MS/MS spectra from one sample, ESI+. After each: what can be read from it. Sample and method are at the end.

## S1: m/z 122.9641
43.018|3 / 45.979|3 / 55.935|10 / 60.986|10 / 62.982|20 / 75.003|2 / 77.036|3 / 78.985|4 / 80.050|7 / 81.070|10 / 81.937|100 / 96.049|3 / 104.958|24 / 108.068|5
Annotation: Reads as inorganic or metal-containing ion.

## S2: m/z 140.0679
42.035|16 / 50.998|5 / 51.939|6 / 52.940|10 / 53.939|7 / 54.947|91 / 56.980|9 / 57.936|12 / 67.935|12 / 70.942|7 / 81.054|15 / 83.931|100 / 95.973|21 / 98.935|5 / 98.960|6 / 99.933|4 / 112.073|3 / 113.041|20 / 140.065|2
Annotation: Reads as inorganic or metal-containing ion.

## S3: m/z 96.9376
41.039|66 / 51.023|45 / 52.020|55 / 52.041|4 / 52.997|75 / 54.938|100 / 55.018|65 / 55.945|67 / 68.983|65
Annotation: Formula: undetermined. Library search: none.

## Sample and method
Sample origin: Homo sapiens
Mass spectrometer: 6545 Q-TOF LC/MS
Study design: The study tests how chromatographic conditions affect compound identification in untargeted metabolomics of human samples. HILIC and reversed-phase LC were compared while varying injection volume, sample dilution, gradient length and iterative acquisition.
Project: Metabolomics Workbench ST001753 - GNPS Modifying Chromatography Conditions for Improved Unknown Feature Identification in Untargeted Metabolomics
